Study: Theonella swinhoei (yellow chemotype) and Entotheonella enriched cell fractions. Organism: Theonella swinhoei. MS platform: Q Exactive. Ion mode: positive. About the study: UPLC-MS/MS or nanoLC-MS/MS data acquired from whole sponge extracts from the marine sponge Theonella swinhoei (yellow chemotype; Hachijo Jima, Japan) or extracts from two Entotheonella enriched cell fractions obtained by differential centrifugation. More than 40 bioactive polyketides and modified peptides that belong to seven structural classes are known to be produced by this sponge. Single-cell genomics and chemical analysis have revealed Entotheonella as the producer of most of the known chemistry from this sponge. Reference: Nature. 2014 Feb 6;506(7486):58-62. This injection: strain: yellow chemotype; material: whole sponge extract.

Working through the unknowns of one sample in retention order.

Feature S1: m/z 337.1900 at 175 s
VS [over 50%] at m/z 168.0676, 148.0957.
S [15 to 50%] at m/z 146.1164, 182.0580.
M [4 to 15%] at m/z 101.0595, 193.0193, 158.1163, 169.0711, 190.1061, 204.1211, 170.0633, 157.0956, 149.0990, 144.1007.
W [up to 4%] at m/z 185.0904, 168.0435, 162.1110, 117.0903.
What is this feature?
Low-mass fragments fit 148.0957 C6H14NO3+, 101.0595 C5H9O2+.

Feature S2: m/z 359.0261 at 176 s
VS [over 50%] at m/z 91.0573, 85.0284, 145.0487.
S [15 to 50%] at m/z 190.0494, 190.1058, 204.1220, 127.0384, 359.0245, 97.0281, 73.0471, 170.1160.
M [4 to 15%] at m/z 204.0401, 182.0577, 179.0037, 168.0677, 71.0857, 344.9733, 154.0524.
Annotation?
Low-mass fragments fit 127.0384 C6H7O3+, 97.0281 C5H5O2+, 85.0284 C4H5O2+.

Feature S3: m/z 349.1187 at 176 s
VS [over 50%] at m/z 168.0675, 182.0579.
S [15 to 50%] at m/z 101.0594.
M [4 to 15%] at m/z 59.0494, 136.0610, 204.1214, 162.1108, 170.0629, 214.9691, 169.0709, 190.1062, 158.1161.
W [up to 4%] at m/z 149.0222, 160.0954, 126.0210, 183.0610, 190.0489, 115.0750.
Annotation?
Low-mass fragments fit 136.0610 C5H6N5+, 101.0594 C5H9O2+, 59.0494 C3H7O+.

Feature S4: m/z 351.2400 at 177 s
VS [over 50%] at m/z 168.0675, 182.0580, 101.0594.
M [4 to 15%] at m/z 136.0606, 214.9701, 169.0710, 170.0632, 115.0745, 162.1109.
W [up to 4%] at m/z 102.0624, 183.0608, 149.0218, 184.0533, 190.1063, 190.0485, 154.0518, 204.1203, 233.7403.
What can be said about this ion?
Low-mass fragments fit 115.0745 C6H11O2+, 101.0594 C5H9O2+.

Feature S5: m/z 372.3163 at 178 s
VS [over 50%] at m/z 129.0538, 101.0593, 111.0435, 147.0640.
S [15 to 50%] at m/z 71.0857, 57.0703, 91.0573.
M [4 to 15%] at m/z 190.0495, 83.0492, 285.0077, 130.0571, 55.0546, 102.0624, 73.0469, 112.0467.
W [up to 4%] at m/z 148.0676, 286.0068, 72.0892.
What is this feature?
[M+H]+ of C22H42O4, probably Di(2-ethylhexyl) adipate, CCCCC(CC)COC(=O)CCCCC(=O)OCC(CC)CCCC. Class: Fatty Acyls. What was isolated is the M+1 isotope of that ion.

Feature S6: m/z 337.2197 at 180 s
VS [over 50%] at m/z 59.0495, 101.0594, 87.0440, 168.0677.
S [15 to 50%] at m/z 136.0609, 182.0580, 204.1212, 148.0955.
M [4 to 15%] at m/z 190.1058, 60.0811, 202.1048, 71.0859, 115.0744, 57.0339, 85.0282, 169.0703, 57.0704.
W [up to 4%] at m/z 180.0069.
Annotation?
Ion formula probably C16H33O7+. This ion alone may not settle the call.

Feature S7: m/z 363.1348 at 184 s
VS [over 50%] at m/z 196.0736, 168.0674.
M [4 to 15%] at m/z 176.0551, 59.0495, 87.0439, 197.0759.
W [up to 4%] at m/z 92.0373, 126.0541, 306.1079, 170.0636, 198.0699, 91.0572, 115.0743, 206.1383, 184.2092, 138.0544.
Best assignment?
Low-mass fragments fit 87.0439 C4H7O2+, 59.0495 C3H7O+.

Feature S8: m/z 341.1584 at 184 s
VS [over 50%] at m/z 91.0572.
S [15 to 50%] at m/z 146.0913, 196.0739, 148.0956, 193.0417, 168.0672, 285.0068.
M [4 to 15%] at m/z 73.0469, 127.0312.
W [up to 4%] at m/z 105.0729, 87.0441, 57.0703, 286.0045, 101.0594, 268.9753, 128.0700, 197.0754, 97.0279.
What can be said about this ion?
Low-mass fragments fit 148.0956 C6H14NO3+, 146.0913 C5H12N3O2+.

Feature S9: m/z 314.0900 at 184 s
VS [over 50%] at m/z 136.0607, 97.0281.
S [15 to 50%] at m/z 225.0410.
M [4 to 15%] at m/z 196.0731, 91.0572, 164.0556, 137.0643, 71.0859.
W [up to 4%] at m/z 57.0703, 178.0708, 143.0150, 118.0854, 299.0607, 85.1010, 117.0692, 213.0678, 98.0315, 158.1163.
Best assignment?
Fragments: 97.0281 C5H5O2+, 91.0572 C4H11S+. [M+H]+ of C11H15N5O4S; best candidate, uncertain: 5'-Deoxy-5'-(methylsulfinyl)adenosine, C[S+]([O-])CC1OC(n2cnc3c(N)ncnc32)C(O)C1O. Class: 5'-deoxyribonucleosides.
Ranked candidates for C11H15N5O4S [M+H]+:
5'-Deoxy-5'-(methylsulfinyl)adenosine, C[S+]([O-])CC1OC(n2cnc3c(N)ncnc32)C(O)C1O (0.69)
other (0.31)

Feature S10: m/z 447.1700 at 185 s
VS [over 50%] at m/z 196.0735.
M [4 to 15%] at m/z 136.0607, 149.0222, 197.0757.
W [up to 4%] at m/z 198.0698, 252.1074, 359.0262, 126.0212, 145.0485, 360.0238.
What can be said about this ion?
Not annotated.

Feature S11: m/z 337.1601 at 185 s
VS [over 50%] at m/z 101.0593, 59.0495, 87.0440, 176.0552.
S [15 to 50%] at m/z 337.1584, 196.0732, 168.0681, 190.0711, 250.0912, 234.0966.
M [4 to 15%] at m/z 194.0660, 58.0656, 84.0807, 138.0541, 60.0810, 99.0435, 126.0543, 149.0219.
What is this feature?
Low-mass fragments fit 101.0593 C5H9O2+, 87.0440 C4H7O2+, 59.0495 C3H7O+.

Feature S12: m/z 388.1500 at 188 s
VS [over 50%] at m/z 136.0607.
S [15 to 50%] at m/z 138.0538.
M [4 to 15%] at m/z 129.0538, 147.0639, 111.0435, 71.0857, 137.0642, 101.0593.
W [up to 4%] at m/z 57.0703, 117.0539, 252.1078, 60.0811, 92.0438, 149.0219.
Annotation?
Low-mass fragments fit 136.0607 C5H6N5+, 129.0538 C6H9O3+.

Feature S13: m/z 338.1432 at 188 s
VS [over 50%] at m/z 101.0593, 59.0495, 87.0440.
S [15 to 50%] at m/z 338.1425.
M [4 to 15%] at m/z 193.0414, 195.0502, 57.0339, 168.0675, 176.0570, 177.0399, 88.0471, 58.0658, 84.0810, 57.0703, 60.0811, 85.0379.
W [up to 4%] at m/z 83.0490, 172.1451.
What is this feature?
Formula candidates: C14H28NO4S2+ (score 0.28, explains 66%). Low-mass fragments fit 101.0593 C5H9O2+, 87.0440 C4H7O2+, 59.0495 C3H7O+.

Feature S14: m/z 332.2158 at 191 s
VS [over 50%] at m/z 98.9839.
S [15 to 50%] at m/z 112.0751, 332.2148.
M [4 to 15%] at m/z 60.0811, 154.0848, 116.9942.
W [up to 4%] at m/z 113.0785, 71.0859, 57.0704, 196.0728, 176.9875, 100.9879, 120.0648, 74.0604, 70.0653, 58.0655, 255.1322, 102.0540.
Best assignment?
Low-mass fragments fit 112.0751 C6H10NO+, 60.0811 C3H10N+.

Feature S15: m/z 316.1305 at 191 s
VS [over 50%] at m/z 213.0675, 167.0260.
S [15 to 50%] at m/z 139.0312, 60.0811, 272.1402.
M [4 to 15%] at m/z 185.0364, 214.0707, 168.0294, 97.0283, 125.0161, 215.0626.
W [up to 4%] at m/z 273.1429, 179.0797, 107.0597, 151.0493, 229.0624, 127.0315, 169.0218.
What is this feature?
Main product ions: 213.0675 C9H13N2O2S+, 167.0260 C7H7N2OS+, 139.0312 C6H7N2S+. Ion formula probably C13H22N3O4S+.

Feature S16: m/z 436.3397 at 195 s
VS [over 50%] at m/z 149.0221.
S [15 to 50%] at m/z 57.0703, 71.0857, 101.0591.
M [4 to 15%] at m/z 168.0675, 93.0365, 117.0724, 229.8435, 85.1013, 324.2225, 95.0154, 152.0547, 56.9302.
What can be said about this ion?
Likely Diisononyl phthalate, CC(C)CCCCCCOC(=O)c1ccccc1C(=O)OCCCCCCC(C)C or a close isomer (C26H42O4, [M+NH4]+). Class: Benzene and substituted derivatives.
Ranked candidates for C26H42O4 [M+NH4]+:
Diisononyl phthalate, CC(C)CCCCCCOC(=O)c1ccccc1C(=O)OCCCCCCC(C)C (0.38)
Bis(3,5,5-trimethylhexyl) phthalate, CC(CCOC(=O)c1ccccc1C(=O)OCCC(C)CC(C)(C)C)CC(C)(C)C (0.06)
Dinonyl phthalate, CCCCCCCCCOC(=O)c1ccccc1C(=O)OCCCCCCCCC (0.04)
other (0.52)

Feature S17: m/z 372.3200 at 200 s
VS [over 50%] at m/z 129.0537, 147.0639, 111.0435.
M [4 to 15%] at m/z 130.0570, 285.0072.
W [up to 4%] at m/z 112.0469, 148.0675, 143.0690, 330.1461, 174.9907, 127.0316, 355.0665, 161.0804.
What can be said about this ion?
Low-mass fragments fit 129.0537 C6H9O3+, 111.0435 C6H7O2+.

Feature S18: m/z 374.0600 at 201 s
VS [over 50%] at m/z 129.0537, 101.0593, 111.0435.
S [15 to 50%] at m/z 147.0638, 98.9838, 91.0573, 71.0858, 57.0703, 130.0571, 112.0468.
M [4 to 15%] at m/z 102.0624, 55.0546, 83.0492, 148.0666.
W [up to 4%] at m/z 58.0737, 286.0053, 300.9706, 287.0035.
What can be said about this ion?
Low-mass fragments fit 129.0537 C6H9O3+, 111.0435 C6H7O2+, 101.0593 C5H9O2+.

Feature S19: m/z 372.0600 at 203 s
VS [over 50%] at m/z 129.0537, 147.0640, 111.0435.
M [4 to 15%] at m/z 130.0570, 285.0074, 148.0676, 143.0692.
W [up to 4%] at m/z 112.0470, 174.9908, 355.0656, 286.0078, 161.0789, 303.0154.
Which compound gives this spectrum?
Low-mass fragments fit 129.0537 C6H9O3+, 111.0435 C6H7O2+.

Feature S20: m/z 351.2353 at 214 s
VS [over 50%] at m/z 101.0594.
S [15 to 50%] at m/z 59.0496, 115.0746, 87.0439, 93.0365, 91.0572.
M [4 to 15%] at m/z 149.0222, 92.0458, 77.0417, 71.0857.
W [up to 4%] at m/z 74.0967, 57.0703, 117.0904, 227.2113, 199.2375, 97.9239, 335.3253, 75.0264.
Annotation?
Fragments: 115.0746 C6H11O2+, 101.0594 C5H9O2+, 59.0496 C3H7O+. C17H35O7+; most likely C17H34O7 as [M+H]+. No structure assigned.

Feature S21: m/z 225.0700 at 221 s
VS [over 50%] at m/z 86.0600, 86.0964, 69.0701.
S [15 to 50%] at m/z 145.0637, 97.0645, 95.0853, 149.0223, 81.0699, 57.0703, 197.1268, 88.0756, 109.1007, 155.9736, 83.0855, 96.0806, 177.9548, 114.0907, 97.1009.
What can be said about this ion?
Formula candidates: C6H13N2O7+ (score 0.31, explains 54%). Low-mass fragments fit 97.0645 C6H9O+, 86.0600 C4H8NO+, 69.0701 C5H9+.

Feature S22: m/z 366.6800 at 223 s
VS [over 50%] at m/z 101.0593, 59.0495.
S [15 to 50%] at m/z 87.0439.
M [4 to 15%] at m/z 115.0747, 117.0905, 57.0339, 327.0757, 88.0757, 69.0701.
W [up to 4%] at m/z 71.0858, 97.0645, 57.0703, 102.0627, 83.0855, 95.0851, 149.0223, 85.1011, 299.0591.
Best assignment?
Low-mass fragments fit 101.0593 C5H9O2+, 87.0439 C4H7O2+, 59.0495 C3H7O+.

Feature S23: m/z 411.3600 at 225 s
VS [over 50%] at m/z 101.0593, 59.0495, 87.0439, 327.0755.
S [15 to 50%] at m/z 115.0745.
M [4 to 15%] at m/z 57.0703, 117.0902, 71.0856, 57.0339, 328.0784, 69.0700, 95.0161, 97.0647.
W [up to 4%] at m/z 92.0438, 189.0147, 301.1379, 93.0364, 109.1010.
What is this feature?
Low-mass fragments fit 115.0745 C6H11O2+, 101.0593 C5H9O2+, 87.0439 C4H7O2+.

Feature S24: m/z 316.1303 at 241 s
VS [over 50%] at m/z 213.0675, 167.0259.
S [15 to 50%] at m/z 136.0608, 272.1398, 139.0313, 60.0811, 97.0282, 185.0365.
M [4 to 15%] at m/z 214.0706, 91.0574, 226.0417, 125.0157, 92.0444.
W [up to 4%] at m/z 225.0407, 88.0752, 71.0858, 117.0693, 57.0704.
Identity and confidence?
Ion formula probably C13H22N3O4S+.

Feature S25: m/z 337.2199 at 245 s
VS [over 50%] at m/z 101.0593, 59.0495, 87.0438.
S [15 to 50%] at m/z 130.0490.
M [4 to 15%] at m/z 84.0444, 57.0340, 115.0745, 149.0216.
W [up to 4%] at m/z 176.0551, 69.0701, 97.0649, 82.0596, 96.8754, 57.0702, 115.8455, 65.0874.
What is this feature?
Ion formula probably C16H33O7+. This ion alone may not settle the call.
